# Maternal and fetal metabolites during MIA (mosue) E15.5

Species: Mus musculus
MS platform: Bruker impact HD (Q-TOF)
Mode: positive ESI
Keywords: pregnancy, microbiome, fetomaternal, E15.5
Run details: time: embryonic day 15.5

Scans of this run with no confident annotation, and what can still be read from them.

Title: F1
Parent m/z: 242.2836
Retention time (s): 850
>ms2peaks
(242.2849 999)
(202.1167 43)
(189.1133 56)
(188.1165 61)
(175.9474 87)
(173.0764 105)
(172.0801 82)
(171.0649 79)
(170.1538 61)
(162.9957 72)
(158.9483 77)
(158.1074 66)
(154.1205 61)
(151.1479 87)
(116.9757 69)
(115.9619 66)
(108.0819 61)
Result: Ion formula probably C16H36N+.

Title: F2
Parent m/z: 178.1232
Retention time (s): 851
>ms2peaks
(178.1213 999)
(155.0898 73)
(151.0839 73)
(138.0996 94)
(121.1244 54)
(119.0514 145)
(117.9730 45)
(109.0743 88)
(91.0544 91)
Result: Ion formula probably C11H16NO+. This scan alone may not settle the call.

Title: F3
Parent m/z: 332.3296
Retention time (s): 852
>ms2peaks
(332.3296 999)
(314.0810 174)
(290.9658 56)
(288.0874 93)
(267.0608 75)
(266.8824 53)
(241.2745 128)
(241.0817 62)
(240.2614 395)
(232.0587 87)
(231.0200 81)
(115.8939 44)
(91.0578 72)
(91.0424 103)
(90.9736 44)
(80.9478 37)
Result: Ion formula C23H42N+; adduct and structure open.

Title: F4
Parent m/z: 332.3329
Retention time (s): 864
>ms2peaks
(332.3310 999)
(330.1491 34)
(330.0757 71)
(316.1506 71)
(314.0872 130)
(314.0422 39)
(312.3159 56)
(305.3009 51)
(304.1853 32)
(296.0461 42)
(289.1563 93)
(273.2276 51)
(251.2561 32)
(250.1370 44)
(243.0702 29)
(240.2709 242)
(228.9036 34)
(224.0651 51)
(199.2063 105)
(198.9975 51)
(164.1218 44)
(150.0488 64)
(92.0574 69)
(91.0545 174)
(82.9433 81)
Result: Ion formula C23H42N+; adduct and structure open. This scan alone may not settle the call.

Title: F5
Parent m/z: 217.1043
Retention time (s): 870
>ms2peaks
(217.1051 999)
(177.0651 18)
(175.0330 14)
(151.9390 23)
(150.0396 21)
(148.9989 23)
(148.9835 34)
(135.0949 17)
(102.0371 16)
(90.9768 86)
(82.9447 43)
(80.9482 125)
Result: Reads as inorganic or metal-containing ion.

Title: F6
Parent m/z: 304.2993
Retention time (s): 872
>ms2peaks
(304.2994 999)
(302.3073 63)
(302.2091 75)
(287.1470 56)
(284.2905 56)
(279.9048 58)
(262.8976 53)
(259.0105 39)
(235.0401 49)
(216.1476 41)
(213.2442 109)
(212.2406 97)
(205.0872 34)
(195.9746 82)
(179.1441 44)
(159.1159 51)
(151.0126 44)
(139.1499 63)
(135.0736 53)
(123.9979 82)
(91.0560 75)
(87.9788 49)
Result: Ion formula probably C21H38N+.

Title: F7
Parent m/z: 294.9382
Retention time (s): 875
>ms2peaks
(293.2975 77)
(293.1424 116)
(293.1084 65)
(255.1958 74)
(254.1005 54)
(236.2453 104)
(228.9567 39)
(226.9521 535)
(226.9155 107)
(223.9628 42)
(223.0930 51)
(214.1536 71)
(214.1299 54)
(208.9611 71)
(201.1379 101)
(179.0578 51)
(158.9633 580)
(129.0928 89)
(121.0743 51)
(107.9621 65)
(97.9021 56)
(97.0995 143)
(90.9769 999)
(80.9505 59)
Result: Likely salt cluster ion: C4O4F6Na3+.

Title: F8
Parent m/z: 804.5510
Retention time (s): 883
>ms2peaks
(804.5531 808) "C46H79NO8P+ (precursor)"
(800.5319 21)
(789.7003 27)
(747.4894 29)
(746.4683 90) "C42H69NO8P+ (loss of C4H10)"
(745.4753 220) "C43H70O8P+ (loss of C3H9N)"
(623.5002 33)
(622.4890 74)
(621.4866 287)
(600.5118 28)
(599.5164 33)
(531.8929 23)
(521.2641 56) "C28H42O7P+"
(479.2422 23)
(447.1937 21)
(313.2708 24)
(274.1137 22)
(226.9558 57)
(184.0726 999) "C5H15NO4P+"
(146.9826 168) "C4H4O4P+"
(124.9984 26)
(86.0953 41) "C5H12N+"
Result: Likely the lipid PC 38:7 (C46H78NO8P, [M+H]+).

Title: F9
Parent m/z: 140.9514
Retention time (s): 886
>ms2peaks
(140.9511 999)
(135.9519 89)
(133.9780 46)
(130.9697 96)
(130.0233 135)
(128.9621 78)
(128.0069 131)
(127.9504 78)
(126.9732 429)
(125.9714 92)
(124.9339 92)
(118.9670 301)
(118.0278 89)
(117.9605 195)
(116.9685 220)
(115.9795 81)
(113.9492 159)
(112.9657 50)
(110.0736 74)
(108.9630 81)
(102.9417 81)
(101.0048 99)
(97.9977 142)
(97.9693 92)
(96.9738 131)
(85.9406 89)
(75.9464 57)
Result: Reads as inorganic or metal-containing ion. This scan alone may not settle the call.

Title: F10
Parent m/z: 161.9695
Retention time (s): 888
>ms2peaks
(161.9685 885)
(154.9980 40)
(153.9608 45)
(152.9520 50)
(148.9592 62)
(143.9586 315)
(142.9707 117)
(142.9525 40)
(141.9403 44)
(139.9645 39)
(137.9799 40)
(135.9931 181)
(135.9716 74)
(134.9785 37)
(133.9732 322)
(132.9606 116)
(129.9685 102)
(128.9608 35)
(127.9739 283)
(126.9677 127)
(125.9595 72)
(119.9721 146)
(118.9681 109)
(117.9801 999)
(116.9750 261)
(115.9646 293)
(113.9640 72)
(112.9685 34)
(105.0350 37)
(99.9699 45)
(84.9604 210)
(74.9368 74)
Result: Reads as inorganic or metal-containing ion.

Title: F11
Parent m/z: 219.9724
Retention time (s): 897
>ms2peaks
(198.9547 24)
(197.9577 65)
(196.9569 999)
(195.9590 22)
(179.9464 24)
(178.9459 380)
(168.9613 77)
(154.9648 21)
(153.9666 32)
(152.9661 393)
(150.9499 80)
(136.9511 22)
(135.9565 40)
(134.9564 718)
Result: Likely iron adduct ion: FeC5H10NO3S+.

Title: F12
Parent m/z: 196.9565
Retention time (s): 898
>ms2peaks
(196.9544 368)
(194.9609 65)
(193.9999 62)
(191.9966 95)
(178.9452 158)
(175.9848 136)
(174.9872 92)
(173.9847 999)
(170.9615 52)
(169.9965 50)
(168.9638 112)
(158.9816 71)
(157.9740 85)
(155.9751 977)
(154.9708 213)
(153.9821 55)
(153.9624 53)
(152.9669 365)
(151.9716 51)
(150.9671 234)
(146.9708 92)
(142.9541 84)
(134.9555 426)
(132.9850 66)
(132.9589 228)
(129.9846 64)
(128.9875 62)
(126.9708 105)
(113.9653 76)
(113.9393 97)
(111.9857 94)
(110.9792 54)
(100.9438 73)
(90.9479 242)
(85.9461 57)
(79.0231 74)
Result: Reads as inorganic or metal-containing ion.

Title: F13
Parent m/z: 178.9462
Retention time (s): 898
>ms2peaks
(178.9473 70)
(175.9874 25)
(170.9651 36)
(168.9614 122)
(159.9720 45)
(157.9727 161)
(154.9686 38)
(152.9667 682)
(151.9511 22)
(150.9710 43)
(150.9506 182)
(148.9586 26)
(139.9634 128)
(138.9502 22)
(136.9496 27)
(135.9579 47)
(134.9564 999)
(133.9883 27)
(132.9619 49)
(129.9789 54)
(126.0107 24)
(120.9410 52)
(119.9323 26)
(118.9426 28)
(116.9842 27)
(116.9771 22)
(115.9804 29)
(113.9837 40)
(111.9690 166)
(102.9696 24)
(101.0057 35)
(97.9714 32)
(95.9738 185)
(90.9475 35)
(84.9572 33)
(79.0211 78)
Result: Reads as inorganic or metal-containing ion.

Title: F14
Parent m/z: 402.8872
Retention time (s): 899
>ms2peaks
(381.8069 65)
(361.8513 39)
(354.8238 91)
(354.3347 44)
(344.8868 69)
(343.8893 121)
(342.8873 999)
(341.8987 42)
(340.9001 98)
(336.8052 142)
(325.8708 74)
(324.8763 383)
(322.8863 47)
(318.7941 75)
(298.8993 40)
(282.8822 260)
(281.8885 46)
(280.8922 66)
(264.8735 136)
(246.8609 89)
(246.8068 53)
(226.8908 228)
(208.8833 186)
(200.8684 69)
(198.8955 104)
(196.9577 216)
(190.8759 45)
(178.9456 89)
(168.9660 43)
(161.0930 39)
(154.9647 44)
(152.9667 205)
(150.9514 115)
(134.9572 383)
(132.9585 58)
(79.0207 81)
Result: Reads as inorganic or metal-containing ion.

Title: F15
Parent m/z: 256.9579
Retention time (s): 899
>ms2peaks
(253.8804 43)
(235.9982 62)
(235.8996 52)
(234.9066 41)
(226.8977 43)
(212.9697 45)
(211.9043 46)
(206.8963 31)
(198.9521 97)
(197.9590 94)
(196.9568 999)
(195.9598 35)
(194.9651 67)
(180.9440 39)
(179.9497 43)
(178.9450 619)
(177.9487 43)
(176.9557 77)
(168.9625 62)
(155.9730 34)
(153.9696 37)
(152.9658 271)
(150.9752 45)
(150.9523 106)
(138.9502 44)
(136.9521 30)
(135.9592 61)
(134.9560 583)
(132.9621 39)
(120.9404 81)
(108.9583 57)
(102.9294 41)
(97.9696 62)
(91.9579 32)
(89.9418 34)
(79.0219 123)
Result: Reads as inorganic or metal-containing ion.

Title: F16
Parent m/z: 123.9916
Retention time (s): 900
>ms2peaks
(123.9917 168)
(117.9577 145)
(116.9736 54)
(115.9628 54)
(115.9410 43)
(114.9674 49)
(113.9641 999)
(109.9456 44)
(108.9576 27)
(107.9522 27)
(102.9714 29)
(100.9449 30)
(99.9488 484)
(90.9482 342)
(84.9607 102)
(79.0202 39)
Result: Reads as inorganic or metal-containing ion.

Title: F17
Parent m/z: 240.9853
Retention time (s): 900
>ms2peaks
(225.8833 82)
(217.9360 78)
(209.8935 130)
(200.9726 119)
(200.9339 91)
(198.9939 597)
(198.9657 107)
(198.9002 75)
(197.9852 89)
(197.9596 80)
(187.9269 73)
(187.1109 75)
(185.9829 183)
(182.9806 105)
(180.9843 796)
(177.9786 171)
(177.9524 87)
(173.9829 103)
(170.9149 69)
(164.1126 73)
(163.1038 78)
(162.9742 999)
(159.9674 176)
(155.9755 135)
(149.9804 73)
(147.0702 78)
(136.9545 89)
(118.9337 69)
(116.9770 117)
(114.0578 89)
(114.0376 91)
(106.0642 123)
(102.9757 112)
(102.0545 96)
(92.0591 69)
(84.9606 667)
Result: No confident formula. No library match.

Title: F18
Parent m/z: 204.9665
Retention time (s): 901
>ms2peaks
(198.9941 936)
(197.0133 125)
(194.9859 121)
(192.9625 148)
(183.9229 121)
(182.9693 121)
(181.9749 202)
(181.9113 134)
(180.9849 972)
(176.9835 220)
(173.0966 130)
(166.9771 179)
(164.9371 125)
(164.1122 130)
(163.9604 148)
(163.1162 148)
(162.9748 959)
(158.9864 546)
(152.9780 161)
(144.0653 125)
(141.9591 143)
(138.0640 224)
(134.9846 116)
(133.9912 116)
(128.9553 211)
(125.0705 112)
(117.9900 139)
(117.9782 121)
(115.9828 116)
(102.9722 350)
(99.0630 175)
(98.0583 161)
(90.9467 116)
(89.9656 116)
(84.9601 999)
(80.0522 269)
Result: No confident formula. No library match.
